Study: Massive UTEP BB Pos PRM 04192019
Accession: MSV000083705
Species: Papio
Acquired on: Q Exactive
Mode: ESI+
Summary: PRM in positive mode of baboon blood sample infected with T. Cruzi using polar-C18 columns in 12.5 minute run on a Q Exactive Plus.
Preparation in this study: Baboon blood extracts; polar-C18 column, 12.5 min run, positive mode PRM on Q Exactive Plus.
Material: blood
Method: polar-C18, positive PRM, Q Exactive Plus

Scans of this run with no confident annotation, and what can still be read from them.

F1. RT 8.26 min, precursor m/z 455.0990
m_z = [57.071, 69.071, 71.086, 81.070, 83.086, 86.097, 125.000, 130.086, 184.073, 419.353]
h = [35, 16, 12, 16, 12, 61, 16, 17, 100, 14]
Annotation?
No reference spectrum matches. No confident formula. Low-mass fragments fit 86.097 C5H12N+, 83.086 C6H11+, 81.070 C6H9+, 71.086 C5H11+, 69.071 C5H9+, 57.071 C4H9+.

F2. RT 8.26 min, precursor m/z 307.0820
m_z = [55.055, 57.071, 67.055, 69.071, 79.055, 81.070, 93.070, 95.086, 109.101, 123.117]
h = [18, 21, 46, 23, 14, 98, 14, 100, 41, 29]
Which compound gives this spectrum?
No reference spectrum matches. Ranked ion formulas (unconfirmed): C15H15O7+ 0.65. Under C15H15O7+: fragments: 95.086 C7H11+, 93.070 C7H9+, 81.070 C6H9+, 79.055 C6H7+, 69.071 C5H9+, 67.055 C5H7+, 57.071 C4H9+, 55.055 C4H7+.

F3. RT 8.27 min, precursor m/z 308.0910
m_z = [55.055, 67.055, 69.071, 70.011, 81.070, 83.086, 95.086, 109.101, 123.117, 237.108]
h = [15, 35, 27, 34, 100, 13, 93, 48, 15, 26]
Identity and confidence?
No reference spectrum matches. Ranked ion formulas (unconfirmed): C10H18N3O6S+ 0.14. Low-mass fragments fit 109.101 C8H13+, 95.086 C7H11+, 83.086 C6H11+, 81.070 C6H9+, 69.071 C5H9+, 67.055 C5H7+, 55.055 C4H7+.

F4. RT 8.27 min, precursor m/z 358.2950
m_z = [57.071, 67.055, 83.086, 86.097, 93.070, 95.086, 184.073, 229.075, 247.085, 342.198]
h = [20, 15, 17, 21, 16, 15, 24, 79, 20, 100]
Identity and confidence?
Best ion formula, uncertain: C20H40NO4+.

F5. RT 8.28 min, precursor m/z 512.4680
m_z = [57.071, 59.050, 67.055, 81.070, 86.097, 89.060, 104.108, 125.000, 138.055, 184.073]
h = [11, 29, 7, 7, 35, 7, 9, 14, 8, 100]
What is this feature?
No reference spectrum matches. No confident formula. Low-mass fragments fit 104.108 C5H14NO+, 89.060 C4H9O2+, 86.097 C5H12N+, 81.070 C6H9+, 67.055 C5H7+, 59.050 C3H7O+, 57.071 C4H9+.

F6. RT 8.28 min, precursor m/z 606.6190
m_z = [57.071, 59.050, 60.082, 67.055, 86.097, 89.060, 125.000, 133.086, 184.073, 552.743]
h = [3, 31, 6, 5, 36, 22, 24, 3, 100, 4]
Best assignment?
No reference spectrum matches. No confident formula. Low-mass fragments fit 89.060 C4H9O2+, 86.097 C5H12N+, 60.082 C3H10N+, 59.050 C3H7O+.

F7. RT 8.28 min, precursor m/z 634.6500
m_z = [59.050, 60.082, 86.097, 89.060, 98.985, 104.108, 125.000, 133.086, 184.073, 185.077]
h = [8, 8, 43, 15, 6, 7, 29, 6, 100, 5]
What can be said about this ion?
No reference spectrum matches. No confident formula. Low-mass fragments fit 104.108 C5H14NO+, 89.060 C4H9O2+, 86.097 C5H12N+, 60.082 C3H10N+, 59.050 C3H7O+.

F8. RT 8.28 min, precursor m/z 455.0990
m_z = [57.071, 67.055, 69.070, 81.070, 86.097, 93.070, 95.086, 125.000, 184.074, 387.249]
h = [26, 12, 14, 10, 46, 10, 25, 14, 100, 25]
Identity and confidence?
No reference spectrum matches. No confident formula. Low-mass fragments fit 95.086 C7H11+, 93.070 C7H9+, 86.097 C5H12N+, 81.070 C6H9+, 69.070 C5H9+, 67.055 C5H7+, 57.071 C4H9+.

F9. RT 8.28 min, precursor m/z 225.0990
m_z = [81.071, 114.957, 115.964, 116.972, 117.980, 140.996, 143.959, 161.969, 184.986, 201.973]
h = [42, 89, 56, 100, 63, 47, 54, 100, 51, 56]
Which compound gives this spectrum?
Likely inorganic or metal-containing ion. This scan alone may not settle the call.

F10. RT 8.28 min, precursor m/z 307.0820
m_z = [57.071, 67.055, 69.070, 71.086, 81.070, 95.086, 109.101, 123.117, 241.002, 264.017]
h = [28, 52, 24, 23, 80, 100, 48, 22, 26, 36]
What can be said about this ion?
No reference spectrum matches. Ranked ion formulas (unconfirmed): C15H15O7+ 0.52. Under C15H15O7+: fragment formulas: 95.086 C7H11+, 81.070 C6H9+, 69.070 C5H9+, 67.055 C5H7+, 57.071 C4H9+.

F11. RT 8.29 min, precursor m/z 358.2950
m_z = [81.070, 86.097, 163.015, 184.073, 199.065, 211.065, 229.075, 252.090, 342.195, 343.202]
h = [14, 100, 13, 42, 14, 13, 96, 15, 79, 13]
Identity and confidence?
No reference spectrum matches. No confident formula. Low-mass fragments fit 86.097 C5H12N+, 81.070 C6H9+.

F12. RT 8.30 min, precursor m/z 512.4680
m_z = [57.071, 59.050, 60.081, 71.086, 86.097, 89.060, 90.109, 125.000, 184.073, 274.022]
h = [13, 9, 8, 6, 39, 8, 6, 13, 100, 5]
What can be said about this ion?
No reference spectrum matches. No confident formula. Low-mass fragments fit 89.060 C4H9O2+, 86.097 C5H12N+, 71.086 C5H11+, 60.081 C3H10N+, 59.050 C3H7O+, 57.071 C4H9+.

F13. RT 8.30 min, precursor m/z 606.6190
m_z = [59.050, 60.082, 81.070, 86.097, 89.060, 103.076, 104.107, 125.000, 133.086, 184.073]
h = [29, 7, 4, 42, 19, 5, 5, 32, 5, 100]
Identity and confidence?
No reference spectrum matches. No confident formula. Low-mass fragments fit 89.060 C4H9O2+, 86.097 C5H12N+, 60.082 C3H10N+, 59.050 C3H7O+.

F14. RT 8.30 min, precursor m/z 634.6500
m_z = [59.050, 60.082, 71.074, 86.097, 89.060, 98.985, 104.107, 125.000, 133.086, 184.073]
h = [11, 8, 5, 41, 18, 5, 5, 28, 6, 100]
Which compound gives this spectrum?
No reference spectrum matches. No confident formula. Low-mass fragments fit 104.107 C5H14NO+, 89.060 C4H9O2+, 86.097 C5H12N+, 60.082 C3H10N+, 59.050 C3H7O+.

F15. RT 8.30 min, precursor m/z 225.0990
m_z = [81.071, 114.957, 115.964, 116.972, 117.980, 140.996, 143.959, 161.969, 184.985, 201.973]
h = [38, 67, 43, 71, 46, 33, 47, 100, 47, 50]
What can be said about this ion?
Likely inorganic or metal-containing ion. This scan alone may not settle the call.
